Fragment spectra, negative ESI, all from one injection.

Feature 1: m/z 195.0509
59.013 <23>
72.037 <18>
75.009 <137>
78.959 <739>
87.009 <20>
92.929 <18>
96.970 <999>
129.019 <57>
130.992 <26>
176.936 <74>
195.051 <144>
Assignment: Ion formula probably C6H11O7-. The call may need more than this one scan. Much of the strong signal is not assigned to this ion. The spectrum may be mixed. Retention time: 9.8 min. Energy setting: 57.

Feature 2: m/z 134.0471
50.931 <36>
92.026 <99> "C4H2N3- (loss of CH2N2)"
107.036 <302> "C4H3N4- (loss of HCN)"
134.047 <999> "precursor"
Assignment: [M-H]- of C5H5N5; best candidate, uncertain: Adenine, Nc1nc[nH]c2ncnc1-2. Estimated probability 0.58. Retention time: 9.8 min. Energy setting: 57.
Possible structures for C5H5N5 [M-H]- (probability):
Adenine, Nc1nc[nH]c2ncnc1-2, p=0.58
1H-Pyrazolo[3,4-d]pyrimidin-4-amine, Nc1ncnc2[nH]ncc12, p=0.13
other, p=0.29

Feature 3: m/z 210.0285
78.959 <999> "O3P- metaphosphate"
96.970 <39>
119.656 <15>
120.980 <13>
154.693 <14>
Assignment: Likely Phosphocreatine, CN(CC(=O)O)C(=N)NP(=O)(O)O (C4H10N3O5P, [M-H]-). Estimated probability 0.75. Retention time: 9.8 min. Energy setting: 57.
Possible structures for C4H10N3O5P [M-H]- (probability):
Phosphocreatine, CN(CC(=O)O)C(=N)NP(=O)(O)O, p=0.75
other, p=0.25

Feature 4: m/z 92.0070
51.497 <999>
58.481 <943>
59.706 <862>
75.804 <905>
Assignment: Ion formula probably C2H3O4-. What was isolated is the M+1 isotope of that ion. Retention time: 9.8 min. Energy setting: 57.

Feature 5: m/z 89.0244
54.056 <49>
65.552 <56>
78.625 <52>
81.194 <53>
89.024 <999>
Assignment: Ion formula C3H5O3-; adduct and structure open. This scan alone may not settle the call. Retention time: 9.8 min. Energy setting: 57.

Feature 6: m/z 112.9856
52.191 <41>
66.501 <33>
68.996 <999> "CF3- (loss of CO2)"
71.914 <32>
112.985 <53> "precursor"
Assignment: Likely Trifluoroacetic acid, O=C(O)C(F)(F)F (C2HF3O2, [M-H]-). Likely class: Carboxylic acids and derivatives. This scan alone may not settle the call. Estimated probability 0.77. Retention time: 9.8 min. Energy setting: 57.
Possible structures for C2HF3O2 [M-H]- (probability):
Trifluoroacetic acid, O=C(O)C(F)(F)F, p=0.77
other, p=0.23

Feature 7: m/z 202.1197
73.041 <172> "C2H5N2O-"
145.098 <767> "C6H13N2O2- (loss of C2H3NO)"
158.130 <404> "C7H16N3O- (loss of CO2)"
202.120 <999> "precursor"
Assignment: Likely GK dipeptide, NCCCCC(NC(=O)CN)C(=O)O or a close isomer (C8H17N3O3, [M-H]-). Estimated probability 0.72. Retention time: 9.8 min. Energy setting: 57.
Possible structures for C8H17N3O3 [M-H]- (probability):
GK dipeptide, NCCCCC(NC(=O)CN)C(=O)O, p=0.72
N(6)-glycyl-lysine, NCC(=O)NCCCCC(N)C(=O)O, p=0.03
other, p=0.25

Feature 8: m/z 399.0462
78.959 <999> "O3P-"
96.969 <48> "H2O4P-"
152.996 <58> "C3H6O5P-"
171.006 <377> "C3H8O6P-"
227.034 <12>
245.043 <11>
307.001 <10>
399.046 <214> "precursor"
Assignment: [M-H]- of C9H22O13P2; best candidate, uncertain: bis(glycerophospho)glycerol, O=P(O)(OCC(O)CO)OCC(O)COP(=O)(O)OCC(O)CO. Estimated probability 0.68. Retention time: 9.8 min. Energy setting: 57.
Possible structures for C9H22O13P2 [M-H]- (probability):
bis(glycerophospho)glycerol, O=P(O)(OCC(O)CO)OCC(O)COP(=O)(O)OCC(O)CO, p=0.68
O=P(O)(OCC(O)CO)OP(=O)(OCC(O)CO)OCC(O)CO, p=0.06
other, p=0.26

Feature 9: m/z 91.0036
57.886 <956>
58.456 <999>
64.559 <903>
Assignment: Ion formula probably C2H3O4-. This scan alone may not settle the call. Much of the strong signal is not assigned to this ion. Retention time: 9.8 min. Energy setting: 57.

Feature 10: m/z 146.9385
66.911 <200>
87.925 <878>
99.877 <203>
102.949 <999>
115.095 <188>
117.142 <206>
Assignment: Likely inorganic or metal-containing ion. Estimated probability 0.65. Retention time: 9.8 min. Energy setting: 57.

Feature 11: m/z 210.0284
58.703 <22>
78.959 <999> "O3P-"
96.970 <55> "H2O4P-"
111.121 <23>
Assignment: Likely formula C4H10N3O5P ([M-H]-, ion C4H9N3O5P-). Likely class: Carboxylic acids and derivatives. Estimated probability 0.91. Retention time: 9.8 min. Energy setting: 57.
Possible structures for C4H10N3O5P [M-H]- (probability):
Phosphocreatine, CN(CC(=O)O)C(=N)NP(=O)(O)O, p=0.44
phosphono 2-[carbamimidoyl(methyl)amino]acetate, CN(CC(=O)OP(=O)(O)O)C(=N)N, p=0.10
3-[[amino-(phosphonoamino)methylidene]amino]propanoic acid, NC(=NCCC(=O)O)NP(=O)(O)O, p=0.07
other, p=0.39

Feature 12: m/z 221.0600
50.014 <39>
78.959 <75>
120.012 <525> "C3H6NO2S-"
134.028 <999> "C4H8NO2S- (loss of C3H5NO2)"
221.060 <568> "precursor"
Assignment: Likely Cystathionine, NC(CCSCC(N)C(=O)O)C(=O)O or a close isomer (C7H14N2O4S, [M-H]-). Estimated probability 0.83. Retention time: 9.8 min. Energy setting: 57.
Possible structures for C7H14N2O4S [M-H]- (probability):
Cystathionine, NC(CCSCC(N)C(=O)O)C(=O)O, p=0.29
other, p=0.71

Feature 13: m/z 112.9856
68.996 <999> "CF3- (loss of CO2)"
79.957 <280>
112.985 <52> "precursor"
Assignment: Likely formula C2HF3O2 ([M-H]-, ion C2F3O2-). Estimated probability 0.76. Retention time: 9.8 min. Energy setting: 57.
Possible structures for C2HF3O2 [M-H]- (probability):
Trifluoroacetic acid, O=C(O)C(F)(F)F, p=0.47
2,2-difluoro-2-hydroxyacetyl fluoride, O=C(F)C(O)(F)F, p=0.05
3,3,4-trifluorodioxetane, FC1OOC1(F)F, p=0.04
other, p=0.44

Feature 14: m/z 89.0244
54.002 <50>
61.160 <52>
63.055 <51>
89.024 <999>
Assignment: Ion formula C3H5O3-; adduct and structure open. This scan alone may not settle the call. Retention time: 9.9 min. Energy setting: 57.

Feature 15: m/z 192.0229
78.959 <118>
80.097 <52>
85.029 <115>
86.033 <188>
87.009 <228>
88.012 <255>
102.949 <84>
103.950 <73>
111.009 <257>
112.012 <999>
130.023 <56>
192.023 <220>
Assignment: Ion formula probably C6H7O7-. What was isolated is the M+1 isotope of that ion. Retention time: 9.9 min. Energy setting: 57.

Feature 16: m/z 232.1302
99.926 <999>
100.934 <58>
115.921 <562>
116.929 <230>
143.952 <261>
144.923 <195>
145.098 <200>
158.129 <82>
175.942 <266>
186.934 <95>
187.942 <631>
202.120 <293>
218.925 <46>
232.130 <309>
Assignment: Ion formula C9H18N3O4-; adduct and structure open. Much of the strong signal is not assigned to this ion. The spectrum may be mixed. Retention time: 9.9 min. Energy setting: 57.

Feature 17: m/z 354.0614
78.959 <48>
79.958 <63>
80.965 <583> "HO3S-"
99.056 <69> "C4H7N2O-"
128.035 <126> "C5H6NO3-"
143.046 <216> "C5H7N2O3-"
179.047 <67> "C8H7N2O3-"
225.019 <71> "C5H9N2O6S-"
249.200 <45>
254.079 <56> "C10H12N3O5- (loss of H4O4S)"
336.050 <152> "C10H14N3O8S- (loss of H2O)"
354.061 <999> "precursor"
Assignment: [M-H]- of C10H17N3O9S; a weak lead is Glutathionesulfonic acid, NC(CCC(=O)NC(CS(=O)(=O)O)C(=O)NCC(=O)O)C(=O)O or something close to it. Likely class: Carboxylic acids and derivatives. Estimated probability 0.65. Retention time: 9.9 min. Energy setting: 57.
Possible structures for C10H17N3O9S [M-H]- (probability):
Glutathionesulfonic acid, NC(CCC(=O)NC(CS(=O)(=O)O)C(=O)NCC(=O)O)C(=O)O, p=0.65
NC(CCC(=O)NC(COOOS)C(=O)NCC(=O)O)C(=O)O, p=0.04
other, p=0.31

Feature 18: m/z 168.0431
62.679 <17>
78.420 <17>
78.959 <999> "O3P- (loss of C4H11NO)"
105.080 <16>
124.242 <16>
125.596 <16>
160.465 <15>
168.043 <30> "precursor"
Assignment: Likely formula C4H12NO4P ([M-H]-, ion C4H11NO4P-). This scan alone may not settle the call. Estimated probability 0.91. Retention time: 9.9 min. Energy setting: 57.
Possible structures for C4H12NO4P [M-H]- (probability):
Demanyl phosphate, CN(C)CCOP(=O)(O)O, p=0.28
2-(ethylamino)ethyl dihydrogen phosphate, CCNCCOP(=O)(O)O, p=0.08
2-aminoethyl ethyl hydrogen phosphate, CCOP(=O)(O)OCCN (in silico), p=0.03
other, p=0.61

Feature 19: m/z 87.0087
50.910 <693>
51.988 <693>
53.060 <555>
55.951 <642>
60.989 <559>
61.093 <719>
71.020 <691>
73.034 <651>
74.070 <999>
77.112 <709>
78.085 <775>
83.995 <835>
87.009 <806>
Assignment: Ion formula probably C3H3O3-. This scan alone may not settle the call. Much of the strong signal is not assigned to this ion. Retention time: 9.9 min. Energy setting: 57.

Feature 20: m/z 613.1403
60.050 <17>
69.976 <18>
78.959 <999> "O3P- metaphosphate"
96.970 <276> "H2O4P- dihydrogen phosphate"
104.923 <22>
110.036 <20>
138.980 <46> "C2H4O5P-"
269.048 <19>
302.686 <32>
322.001 <24>
322.044 <702> "C9H13N3O8P- (piece *OP(=O)(O)OCC1OC(n2ccc(N)nc2=O)C(O)C1O)"
322.077 <12>
359.288 <19>
475.338 <18>
Assignment: Likely CMP-N-acetyl-beta-neuraminate, CC(=O)NC1C(O)CC(OP(=O)(O)OCC2OC(n3ccc(N)nc3=O)C(O)C2O)(C(=O)O)OC1C(O)C(O)CO (C20H31N4O16P, [M-H]-). Estimated probability 0.76. Retention time: 9.9 min. Energy setting: 57.
Possible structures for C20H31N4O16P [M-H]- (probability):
CMP-N-acetyl-beta-neuraminate, CC(=O)NC1C(O)CC(OP(=O)(O)OCC2OC(n3ccc(N)nc3=O)C(O)C2O)(C(=O)O)OC1C(O)C(O)CO, p=0.76
other, p=0.24

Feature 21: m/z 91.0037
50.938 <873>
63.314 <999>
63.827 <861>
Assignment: Ion formula probably C2H3O4-. This scan alone may not settle the call. Much of the strong signal is not assigned to this ion. Retention time: 9.9 min. Energy setting: 57.

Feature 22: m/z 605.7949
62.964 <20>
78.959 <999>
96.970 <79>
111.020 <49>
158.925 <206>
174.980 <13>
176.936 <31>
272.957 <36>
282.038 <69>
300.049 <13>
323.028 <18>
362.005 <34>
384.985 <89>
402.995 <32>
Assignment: Likely inorganic or metal-containing ion. Estimated probability 0.80. The spectrum may be mixed. Retention time: 9.9 min. Energy setting: 57.

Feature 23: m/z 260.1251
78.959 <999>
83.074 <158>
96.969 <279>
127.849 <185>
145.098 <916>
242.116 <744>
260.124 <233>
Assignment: Ion formula C10H18N3O5-; adduct and structure open. Retention time: 9.9 min. Energy setting: 57.

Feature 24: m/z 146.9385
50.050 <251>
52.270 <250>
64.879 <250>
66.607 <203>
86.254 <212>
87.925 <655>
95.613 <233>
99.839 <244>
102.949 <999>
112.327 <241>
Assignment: Likely inorganic or metal-containing ion. Estimated probability 0.80. Retention time: 9.9 min. Energy setting: 57.

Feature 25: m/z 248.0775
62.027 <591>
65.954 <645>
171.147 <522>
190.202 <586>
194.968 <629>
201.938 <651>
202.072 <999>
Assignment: Ion formula probably C9H14NO7-. Much of the strong signal is not assigned to this ion. Retention time: 9.9 min. Energy setting: 57.

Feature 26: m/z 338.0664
74.025 <447> "C2H4NO2-"
101.072 <397> "C4H9N2O-"
128.035 <999> "C5H6NO3-"
141.067 <186> "C6H9N2O2-"
143.046 <510> "C5H7N2O3-"
145.062 <303> "C5H9N2O3-"
181.062 <273> "C8H9N2O3-"
199.073 <301> "C8H11N2O4-"
256.094 <308> "C10H14N3O5- (loss of H2O3S)"
263.035 <220> "C8H11N2O6S- (loss of C2H5NO2)"
272.088 <808> "C10H14N3O6- (loss of H2O2S)"
274.105 <325> "C10H16N3O6- (loss of O2S)"
320.057 <237>
338.067 <980> "precursor"
Assignment: Likely NC(CCC(=O)NC(CS(=O)O)C(=O)NCC(=O)O)C(=O)O or a close isomer (C10H17N3O8S, [M-H]-). Likely class: Carboxylic acids and derivatives. Estimated probability 0.73. Retention time: 9.9 min. Energy setting: 57.
Possible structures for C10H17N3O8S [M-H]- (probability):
NC(CCC(=O)NC(CS(=O)O)C(=O)NCC(=O)O)C(=O)O, p=0.73
other, p=0.27

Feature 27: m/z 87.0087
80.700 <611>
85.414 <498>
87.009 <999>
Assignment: Ion formula probably C3H3O3-. This scan alone may not settle the call. Much of the strong signal is not assigned to this ion. Retention time: 10.0 min. Energy setting: 57.

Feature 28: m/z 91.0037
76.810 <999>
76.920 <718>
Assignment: Ion formula probably C2H3O4-. This scan alone may not settle the call. Much of the strong signal is not assigned to this ion. Retention time: 10.0 min. Energy setting: 57.

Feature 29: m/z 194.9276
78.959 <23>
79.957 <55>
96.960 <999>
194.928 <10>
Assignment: Likely inorganic or metal-containing ion. This scan alone may not settle the call. Estimated probability 0.78. Retention time: 10.0 min. Energy setting: 57.

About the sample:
Sample origin: Homo sapiens; Rickettsia parkeri
Instrument: Thermo Q Exactive HF hybrid Orbitrap
Treatment: Rickettsia parkeri infection
Time: 4 days
Material: A549 cells
Strain: A549
Sample metadata: genotype: Rickettsia parkeri & human
Study: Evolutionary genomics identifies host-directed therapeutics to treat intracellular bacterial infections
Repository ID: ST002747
